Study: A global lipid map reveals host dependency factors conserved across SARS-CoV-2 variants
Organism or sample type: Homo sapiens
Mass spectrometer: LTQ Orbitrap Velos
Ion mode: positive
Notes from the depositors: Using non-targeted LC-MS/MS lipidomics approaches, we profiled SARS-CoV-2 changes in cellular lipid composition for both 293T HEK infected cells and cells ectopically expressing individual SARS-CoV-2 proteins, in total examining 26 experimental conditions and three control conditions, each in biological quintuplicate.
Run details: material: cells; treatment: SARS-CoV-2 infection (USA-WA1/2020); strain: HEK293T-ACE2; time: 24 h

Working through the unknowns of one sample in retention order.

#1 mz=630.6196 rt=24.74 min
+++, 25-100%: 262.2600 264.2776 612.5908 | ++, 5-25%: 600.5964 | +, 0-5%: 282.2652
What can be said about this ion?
Ion formula probably C42H80NO2+. This scan alone may not settle the call. Some main peaks are unassigned, so the spectrum may be mixed.

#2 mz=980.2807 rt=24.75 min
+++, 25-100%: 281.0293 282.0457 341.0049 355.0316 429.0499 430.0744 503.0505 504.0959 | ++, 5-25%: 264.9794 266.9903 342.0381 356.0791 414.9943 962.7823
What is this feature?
Reads as siloxane background ion. This scan alone may not settle the call.

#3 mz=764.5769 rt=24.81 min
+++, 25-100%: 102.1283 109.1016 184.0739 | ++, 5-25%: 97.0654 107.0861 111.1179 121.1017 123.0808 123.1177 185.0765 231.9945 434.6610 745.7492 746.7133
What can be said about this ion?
Small ions: 123.1177 C9H15+, 123.0808 C8H11O+, 121.1017 C9H13+, 111.1179 C8H15+, 109.1016 C8H13+, 107.0861 C8H11+, 102.1283 C6H16N+, 97.0654 C6H9O+. No formula scored well. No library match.

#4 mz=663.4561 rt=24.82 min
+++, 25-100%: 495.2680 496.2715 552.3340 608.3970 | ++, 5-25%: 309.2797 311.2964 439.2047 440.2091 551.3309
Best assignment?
[M+H]+ of C42H63O4P, probably Tris(2,4-di-tert-butylphenyl)phosphate, CC(C)(C)c1ccc(OP(=O)(Oc2ccc(C(C)(C)C)cc2C(C)(C)C)Oc2ccc(C(C)(C)C)cc2C(C)(C)C)c(C(C)(C)C)c1.

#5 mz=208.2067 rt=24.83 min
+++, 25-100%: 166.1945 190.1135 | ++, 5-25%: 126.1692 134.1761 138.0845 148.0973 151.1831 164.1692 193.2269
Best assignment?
Ion formula probably C14H26N+. Some main peaks are unassigned, so the spectrum may be mixed.

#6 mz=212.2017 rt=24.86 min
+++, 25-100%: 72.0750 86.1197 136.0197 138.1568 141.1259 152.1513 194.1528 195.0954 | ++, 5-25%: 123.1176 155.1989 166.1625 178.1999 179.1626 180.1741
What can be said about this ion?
Ion formula probably C13H26NO+. This scan alone may not settle the call. Some main peaks are unassigned, so the spectrum may be mixed.

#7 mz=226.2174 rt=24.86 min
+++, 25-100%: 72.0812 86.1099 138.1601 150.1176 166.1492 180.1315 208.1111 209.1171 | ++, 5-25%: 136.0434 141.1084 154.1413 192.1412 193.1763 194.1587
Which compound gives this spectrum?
Ion formula probably C14H28NO+. Some main peaks are unassigned, so the spectrum may be mixed.

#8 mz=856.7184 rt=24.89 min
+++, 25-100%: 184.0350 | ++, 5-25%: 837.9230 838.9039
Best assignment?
Ion formula probably C50H99NO7P+. This scan alone may not settle the call.

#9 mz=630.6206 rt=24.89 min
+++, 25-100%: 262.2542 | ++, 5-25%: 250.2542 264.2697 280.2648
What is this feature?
Tentatively the lipid Cer 42:2;O2 (C42H81NO3, [M+H-H2O]+).
Peak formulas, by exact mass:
- 250.2542 C17H32N+
- 262.2542 C18H32N+
- 264.2697 C18H34N+
- 280.2648 C18H34NO+

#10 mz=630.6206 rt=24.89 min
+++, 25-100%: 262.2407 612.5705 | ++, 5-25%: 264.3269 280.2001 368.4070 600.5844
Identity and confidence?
The ion is C42H80NO2+. This scan alone may not settle the call. Some main peaks are unassigned, so the spectrum may be mixed.

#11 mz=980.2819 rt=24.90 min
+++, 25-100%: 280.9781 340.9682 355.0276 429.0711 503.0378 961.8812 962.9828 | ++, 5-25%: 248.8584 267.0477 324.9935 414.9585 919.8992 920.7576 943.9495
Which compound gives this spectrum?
Reads as siloxane background ion. This scan alone may not settle the call.

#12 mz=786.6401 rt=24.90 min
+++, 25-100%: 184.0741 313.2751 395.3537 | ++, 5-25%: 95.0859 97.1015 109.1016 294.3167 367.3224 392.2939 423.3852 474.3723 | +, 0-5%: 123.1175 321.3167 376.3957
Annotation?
Tentatively the lipid PE O-40:2 (C45H88NO7P, [M+H]+).
Peak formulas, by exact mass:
- 95.0859 C7H11+
- 97.1015 C7H13+
- 109.1016 C8H13+
- 123.1175 C9H15+
- 184.0741 C5H15NO4P+
- 294.3167 C20H40N+
- 313.2751 C19H37O3+
- 321.3167 C22H41O+
- 367.3224 C23H43O3+
- 376.3957 C26H50N+
- 392.2939 C20H43NO4P+
- 395.3537 C25H47O3+
- 423.3852 C27H51O3+
- 474.3723 C26H53NO4P+

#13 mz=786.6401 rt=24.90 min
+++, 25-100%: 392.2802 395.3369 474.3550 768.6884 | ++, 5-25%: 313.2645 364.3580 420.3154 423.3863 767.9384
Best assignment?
Ion formula probably C45H89NO7P+. This scan alone may not settle the call.

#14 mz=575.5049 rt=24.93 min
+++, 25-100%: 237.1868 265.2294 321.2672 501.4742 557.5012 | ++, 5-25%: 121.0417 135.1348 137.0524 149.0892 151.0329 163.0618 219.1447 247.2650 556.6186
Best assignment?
Ion formula probably C37H67O4+. Some main peaks are unassigned, so the spectrum may be mixed.

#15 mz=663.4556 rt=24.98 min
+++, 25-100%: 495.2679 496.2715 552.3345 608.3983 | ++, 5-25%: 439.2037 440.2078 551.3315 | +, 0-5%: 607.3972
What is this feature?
[M+H]+ of C42H63O4P, probably Tris(2,4-di-tert-butylphenyl)phosphate, CC(C)(C)c1ccc(OP(=O)(Oc2ccc(C(C)(C)C)cc2C(C)(C)C)Oc2ccc(C(C)(C)C)cc2C(C)(C)C)c(C(C)(C)C)c1.

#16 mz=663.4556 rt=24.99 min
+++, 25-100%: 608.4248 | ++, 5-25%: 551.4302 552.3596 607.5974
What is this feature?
The ion is C42H64O4P+. This scan alone may not settle the call.

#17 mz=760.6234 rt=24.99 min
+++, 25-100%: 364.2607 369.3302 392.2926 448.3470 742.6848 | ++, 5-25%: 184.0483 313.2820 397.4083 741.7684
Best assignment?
Ion formula probably C43H87NO7P+. This scan alone may not settle the call. Some main peaks are unassigned, so the spectrum may be mixed.

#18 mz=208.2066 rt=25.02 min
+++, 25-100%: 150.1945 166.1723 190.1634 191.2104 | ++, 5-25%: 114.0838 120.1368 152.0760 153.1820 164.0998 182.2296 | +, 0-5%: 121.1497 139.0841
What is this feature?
The ion is C14H26N+. Some main peaks are unassigned, so the spectrum may be mixed.

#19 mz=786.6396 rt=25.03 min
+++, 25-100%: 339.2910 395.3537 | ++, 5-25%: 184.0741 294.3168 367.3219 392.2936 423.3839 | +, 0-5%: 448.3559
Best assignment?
Tentatively the lipid PE O-40:2 (C45H88NO7P, [M+H]+).
Peak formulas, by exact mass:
- 184.0741 C5H15NO4P+
- 294.3168 C20H40N+
- 339.2910 C21H39O3+
- 367.3219 C23H43O3+
- 392.2936 C20H43NO4P+
- 395.3537 C25H47O3+
- 423.3839 C27H51O3+
- 448.3559 C24H51NO4P+

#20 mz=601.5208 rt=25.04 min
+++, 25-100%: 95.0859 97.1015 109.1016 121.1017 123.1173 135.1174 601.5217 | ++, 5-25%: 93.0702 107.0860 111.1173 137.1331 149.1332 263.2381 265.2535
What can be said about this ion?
Likely formula C39H70O5 ([M+H-H2O]+, ion C39H69O4+).
Peak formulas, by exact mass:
- 93.0702 C7H9+
- 95.0859 C7H11+
- 97.1015 C7H13+
- 107.0860 C8H11+
- 109.1016 C8H13+
- 111.1173 C8H15+
- 121.1017 C9H13+
- 123.1173 C9H15+
- 135.1174 C10H15+
- 137.1331 C10H17+
- 149.1332 C11H17+
- 263.2381 C18H31O+
- 265.2535 C18H33O+
- 601.5217 C39H69O4+ (precursor)

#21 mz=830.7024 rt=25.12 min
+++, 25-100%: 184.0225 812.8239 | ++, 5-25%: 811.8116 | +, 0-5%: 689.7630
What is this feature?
Ion formula probably C48H97NO7P+. This scan alone may not settle the call.

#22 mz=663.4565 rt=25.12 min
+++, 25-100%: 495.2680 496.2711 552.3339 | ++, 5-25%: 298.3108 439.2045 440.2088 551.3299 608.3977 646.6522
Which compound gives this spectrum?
[M+H]+ of C42H63O4P, probably Tris(2,4-di-tert-butylphenyl)phosphate, CC(C)(C)c1ccc(OP(=O)(Oc2ccc(C(C)(C)C)cc2C(C)(C)C)Oc2ccc(C(C)(C)C)cc2C(C)(C)C)c(C(C)(C)C)c1.

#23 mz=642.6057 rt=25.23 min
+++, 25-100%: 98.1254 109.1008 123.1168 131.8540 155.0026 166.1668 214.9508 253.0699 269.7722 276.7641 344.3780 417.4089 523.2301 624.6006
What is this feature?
Ion formula probably C39H80NO5+.

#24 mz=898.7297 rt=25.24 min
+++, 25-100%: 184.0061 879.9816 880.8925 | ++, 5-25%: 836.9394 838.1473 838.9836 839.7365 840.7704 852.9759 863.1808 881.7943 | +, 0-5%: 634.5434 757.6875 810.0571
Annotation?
Ion formula probably C52H101NO8P+. This scan alone may not settle the call.

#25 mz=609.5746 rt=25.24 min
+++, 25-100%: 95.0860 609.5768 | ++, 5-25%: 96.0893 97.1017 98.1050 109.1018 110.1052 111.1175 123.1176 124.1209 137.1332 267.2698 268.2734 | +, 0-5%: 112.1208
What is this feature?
Small ions: 137.1332 C10H17+, 123.1176 C9H15+, 111.1175 C8H15+, 109.1018 C8H13+, 97.1017 C7H13+, 95.0860 C7H11+. No formula scored well. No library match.

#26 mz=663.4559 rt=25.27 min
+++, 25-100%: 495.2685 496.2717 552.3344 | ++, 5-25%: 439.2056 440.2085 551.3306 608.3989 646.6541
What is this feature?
[M+H]+ of C42H63O4P, probably Tris(2,4-di-tert-butylphenyl)phosphate, CC(C)(C)c1ccc(OP(=O)(Oc2ccc(C(C)(C)C)cc2C(C)(C)C)Oc2ccc(C(C)(C)C)cc2C(C)(C)C)c(C(C)(C)C)c1.

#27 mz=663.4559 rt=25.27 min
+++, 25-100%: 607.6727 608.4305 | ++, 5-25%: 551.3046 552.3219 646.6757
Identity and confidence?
The ion is C42H64O4P+. This scan alone may not settle the call.

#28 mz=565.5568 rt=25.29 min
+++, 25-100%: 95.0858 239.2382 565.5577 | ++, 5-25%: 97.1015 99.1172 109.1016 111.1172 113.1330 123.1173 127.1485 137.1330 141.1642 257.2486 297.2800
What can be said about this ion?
Ion formula probably C37H73O3+. Another ion of the same compound would help confirm this.
Peak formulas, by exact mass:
- 95.0858 C7H11+
- 97.1015 C7H13+
- 99.1172 C7H15+
- 109.1016 C8H13+
- 111.1172 C8H15+
- 113.1330 C8H17+
- 123.1173 C9H15+
- 127.1485 C9H19+
- 137.1330 C10H17+
- 141.1642 C10H21+
- 239.2382 C16H31O+
- 257.2486 C16H33O2+
- 297.2800 C19H37O2+
- 565.5577 C37H73O3+ (precursor)

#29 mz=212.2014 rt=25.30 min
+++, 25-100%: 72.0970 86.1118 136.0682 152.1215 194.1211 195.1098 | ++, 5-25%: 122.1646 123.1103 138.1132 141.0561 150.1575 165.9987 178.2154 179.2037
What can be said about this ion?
Ion formula probably C13H26NO+. Some main peaks are unassigned, so the spectrum may be mixed.
